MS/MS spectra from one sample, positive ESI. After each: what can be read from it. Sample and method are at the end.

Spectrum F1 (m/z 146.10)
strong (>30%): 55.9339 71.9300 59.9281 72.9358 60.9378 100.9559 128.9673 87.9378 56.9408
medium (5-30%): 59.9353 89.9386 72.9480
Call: Reads as inorganic or metal-containing ion. Eluted at 4.7 min.

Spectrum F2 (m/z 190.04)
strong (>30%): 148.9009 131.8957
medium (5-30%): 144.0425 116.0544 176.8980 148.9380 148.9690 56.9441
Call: Reads as inorganic or metal-containing ion. This scan alone may not settle the call. Eluted at 4.7 min.

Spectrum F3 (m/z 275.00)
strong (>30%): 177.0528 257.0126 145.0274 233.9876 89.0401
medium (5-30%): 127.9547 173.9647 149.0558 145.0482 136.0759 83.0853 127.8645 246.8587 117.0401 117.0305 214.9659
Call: Reads as inorganic or metal-containing ion. This scan alone may not settle the call. The spectrum may be mixed. Eluted at 4.7 min.

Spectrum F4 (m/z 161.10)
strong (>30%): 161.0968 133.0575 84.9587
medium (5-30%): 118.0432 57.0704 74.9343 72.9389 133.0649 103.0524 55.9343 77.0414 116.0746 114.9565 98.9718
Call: Reads as inorganic or metal-containing ion. This scan alone may not settle the call. Eluted at 4.7 min.

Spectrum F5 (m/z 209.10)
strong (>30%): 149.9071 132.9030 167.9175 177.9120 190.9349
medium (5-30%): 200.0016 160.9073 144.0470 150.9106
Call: Reads as inorganic or metal-containing ion. Eluted at 4.7 min.

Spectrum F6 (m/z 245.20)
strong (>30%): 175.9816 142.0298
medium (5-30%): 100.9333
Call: Reads as inorganic or metal-containing ion. This scan alone may not settle the call. Eluted at 4.7 min.

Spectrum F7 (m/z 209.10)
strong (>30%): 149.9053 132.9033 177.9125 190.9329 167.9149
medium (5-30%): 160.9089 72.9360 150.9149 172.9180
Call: Reads as inorganic or metal-containing ion. Eluted at 4.7 min.

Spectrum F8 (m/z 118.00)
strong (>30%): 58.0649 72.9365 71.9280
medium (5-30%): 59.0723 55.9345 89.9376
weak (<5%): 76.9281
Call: Reads as inorganic or metal-containing ion. Eluted at 4.7 min.

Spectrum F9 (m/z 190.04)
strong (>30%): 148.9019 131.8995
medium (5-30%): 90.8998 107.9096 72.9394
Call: Reads as inorganic or metal-containing ion. This scan alone may not settle the call. Eluted at 4.8 min.

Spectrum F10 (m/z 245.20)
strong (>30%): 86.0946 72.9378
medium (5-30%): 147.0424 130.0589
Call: Reads as inorganic or metal-containing ion. This scan alone may not settle the call. Eluted at 4.7 min.

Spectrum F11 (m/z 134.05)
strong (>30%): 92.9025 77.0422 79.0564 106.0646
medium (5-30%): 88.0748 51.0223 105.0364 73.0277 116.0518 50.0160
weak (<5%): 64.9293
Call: Reads as inorganic or metal-containing ion. This scan alone may not settle the call. Eluted at 4.7 min.

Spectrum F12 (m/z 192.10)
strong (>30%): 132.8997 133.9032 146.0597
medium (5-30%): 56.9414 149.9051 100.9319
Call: Reads as inorganic or metal-containing ion. This scan alone may not settle the call. The spectrum may be mixed. Eluted at 4.7 min.

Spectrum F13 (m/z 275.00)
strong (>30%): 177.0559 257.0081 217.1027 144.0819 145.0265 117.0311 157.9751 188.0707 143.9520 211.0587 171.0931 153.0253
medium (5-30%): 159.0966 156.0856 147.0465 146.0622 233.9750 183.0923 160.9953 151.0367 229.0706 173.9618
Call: Reads as inorganic or metal-containing ion. This scan alone may not settle the call. Eluted at 4.7 min.

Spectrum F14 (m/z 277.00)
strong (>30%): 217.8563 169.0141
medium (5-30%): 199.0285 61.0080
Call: Reads as inorganic or metal-containing ion. This scan alone may not settle the call. Eluted at 4.7 min.

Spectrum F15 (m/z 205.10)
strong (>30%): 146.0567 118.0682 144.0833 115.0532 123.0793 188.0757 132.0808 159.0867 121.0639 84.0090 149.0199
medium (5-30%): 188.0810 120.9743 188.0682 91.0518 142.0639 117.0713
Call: Formula: undetermined. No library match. Eluted at 4.7 min.

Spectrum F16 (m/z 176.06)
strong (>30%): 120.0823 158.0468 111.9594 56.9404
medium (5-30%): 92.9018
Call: Reads as inorganic or metal-containing ion. This scan alone may not settle the call. Eluted at 4.8 min.

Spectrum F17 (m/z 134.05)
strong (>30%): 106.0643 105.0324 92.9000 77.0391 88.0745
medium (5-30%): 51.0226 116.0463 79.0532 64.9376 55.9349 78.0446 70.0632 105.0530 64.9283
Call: Reads as inorganic or metal-containing ion. This scan alone may not settle the call. Eluted at 4.8 min.

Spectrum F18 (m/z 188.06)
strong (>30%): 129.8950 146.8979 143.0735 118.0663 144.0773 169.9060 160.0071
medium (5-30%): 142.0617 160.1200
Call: Reads as inorganic or metal-containing ion. This scan alone may not settle the call. Eluted at 4.8 min.

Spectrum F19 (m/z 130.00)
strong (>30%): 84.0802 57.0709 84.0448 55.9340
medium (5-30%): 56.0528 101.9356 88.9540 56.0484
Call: Reads as inorganic or metal-containing ion. This scan alone may not settle the call. Eluted at 4.7 min.

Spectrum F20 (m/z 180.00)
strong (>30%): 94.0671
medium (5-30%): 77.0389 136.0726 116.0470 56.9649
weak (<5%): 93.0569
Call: Reads as inorganic or metal-containing ion. This scan alone may not settle the call. Eluted at 4.7 min.

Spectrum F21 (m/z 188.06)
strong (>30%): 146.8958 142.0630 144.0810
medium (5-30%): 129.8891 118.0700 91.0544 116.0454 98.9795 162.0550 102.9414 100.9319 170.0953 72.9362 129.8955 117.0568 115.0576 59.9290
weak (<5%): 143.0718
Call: Reads as inorganic or metal-containing ion. This scan alone may not settle the call. Eluted at 4.7 min.

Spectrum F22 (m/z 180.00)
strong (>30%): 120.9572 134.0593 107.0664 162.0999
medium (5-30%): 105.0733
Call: Reads as inorganic or metal-containing ion. This scan alone may not settle the call. Eluted at 4.7 min.

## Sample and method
Organism or sample type: Mus musculus
Instrument: ABI Sciex 5600 TripleTOF
Preparation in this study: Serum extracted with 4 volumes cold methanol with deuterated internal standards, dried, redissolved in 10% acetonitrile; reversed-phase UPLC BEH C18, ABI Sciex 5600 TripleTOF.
Genotype: Ahr heterozygous (Ahr+/-)
Treatment: none (chow diet)
Material: serum
Sample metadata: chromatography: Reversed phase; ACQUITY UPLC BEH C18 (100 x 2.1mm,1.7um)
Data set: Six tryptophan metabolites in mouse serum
